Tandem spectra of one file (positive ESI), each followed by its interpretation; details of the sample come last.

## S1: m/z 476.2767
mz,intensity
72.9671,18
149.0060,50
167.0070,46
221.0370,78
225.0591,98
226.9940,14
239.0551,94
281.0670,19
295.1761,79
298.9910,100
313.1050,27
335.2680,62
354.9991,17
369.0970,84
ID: Likely siloxane background ion. A better scan would help confirm this. Elutes at 14.4 min.

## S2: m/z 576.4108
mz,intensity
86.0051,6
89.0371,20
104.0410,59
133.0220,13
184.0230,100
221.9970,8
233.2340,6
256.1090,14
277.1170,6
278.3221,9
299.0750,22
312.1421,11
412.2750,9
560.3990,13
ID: Composition C30H58NO9+; not identified further. A better scan would help confirm this. Elutes at 14.3 min.

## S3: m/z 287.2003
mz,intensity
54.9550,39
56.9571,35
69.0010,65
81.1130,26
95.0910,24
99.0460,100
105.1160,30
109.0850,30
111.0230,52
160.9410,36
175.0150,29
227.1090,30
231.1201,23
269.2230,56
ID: Tentative composition C19H27O2+. Much of the strong signal is not assigned to this ion. Elutes at 14.4 min.

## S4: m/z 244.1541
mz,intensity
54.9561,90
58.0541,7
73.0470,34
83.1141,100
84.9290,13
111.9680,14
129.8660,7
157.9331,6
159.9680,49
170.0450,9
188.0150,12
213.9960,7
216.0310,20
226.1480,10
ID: Tentative composition C12H22NO4+. Much of the strong signal is not assigned to this ion. Elutes at 14.4 min.

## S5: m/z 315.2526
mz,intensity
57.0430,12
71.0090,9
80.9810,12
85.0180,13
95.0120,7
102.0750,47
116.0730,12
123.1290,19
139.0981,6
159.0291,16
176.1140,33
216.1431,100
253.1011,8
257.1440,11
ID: No confident match or formula. Elutes at 14.4 min.

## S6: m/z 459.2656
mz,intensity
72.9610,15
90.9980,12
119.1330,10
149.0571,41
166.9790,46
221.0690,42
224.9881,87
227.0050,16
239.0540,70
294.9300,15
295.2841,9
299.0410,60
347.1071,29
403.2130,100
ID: Likely siloxane background ion. A better scan would help confirm this. Elutes at 14.4 min.

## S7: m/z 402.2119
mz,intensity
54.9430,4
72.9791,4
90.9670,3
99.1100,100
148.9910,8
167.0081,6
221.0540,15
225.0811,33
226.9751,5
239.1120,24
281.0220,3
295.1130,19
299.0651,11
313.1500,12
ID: Tentative composition C19H32NO8+. A better scan would help confirm this. Much of the strong signal is not assigned to this ion. Elutes at 14.4 min.

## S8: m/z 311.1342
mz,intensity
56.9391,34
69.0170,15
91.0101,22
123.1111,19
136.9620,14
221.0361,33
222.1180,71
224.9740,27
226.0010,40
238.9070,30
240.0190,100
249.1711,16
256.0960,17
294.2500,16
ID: Likely siloxane background ion. A better scan would help confirm this. Elutes at 14.4 min.

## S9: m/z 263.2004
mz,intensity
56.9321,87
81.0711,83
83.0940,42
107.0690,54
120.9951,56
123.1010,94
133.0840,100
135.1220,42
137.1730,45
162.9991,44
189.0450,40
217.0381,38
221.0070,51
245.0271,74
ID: Tentative composition C17H27O2+. Much of the strong signal is not assigned to this ion. Elutes at 14.3 min.

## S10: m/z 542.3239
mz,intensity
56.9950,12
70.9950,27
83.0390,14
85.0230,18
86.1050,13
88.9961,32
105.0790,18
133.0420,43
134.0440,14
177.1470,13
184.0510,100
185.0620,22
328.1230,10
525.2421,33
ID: Composition C28H49NO7P+; not identified further. A better scan would help confirm this. Elutes at 14.4 min.

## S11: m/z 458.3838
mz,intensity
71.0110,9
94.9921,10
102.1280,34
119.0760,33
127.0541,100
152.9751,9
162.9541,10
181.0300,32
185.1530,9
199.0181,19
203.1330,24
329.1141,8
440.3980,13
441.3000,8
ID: Unknown. Elutes at 14.4 min.

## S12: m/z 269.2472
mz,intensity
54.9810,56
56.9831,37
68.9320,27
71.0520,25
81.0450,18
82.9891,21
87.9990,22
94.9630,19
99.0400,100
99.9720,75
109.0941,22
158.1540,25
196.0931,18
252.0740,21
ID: Tentative composition C17H33O2+. A better scan would help confirm this. Much of the strong signal is not assigned to this ion. Elutes at 14.4 min.

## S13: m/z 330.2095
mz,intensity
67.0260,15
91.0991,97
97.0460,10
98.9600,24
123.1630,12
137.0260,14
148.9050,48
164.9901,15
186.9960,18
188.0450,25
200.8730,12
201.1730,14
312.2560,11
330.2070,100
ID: Not annotated. Elutes at 14.4 min.

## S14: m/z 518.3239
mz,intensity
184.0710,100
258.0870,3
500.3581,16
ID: Composition C26H49NO7P+; not identified further. This ion alone may not settle the call. Elutes at 14.4 min.

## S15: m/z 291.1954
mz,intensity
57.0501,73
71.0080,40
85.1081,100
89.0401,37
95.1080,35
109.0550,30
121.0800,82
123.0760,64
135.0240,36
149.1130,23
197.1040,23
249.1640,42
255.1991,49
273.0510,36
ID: Tentative composition C18H27O3+. Much of the strong signal is not assigned to this ion. Elutes at 14.3 min.

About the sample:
Species: Homo sapiens
Acquired on: Orbitrap Eclipse
Sample: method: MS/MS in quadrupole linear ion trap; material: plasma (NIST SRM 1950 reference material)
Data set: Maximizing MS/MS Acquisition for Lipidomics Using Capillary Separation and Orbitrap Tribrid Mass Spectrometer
Keywords: lipidomics, nanoLC, tribrid instrument
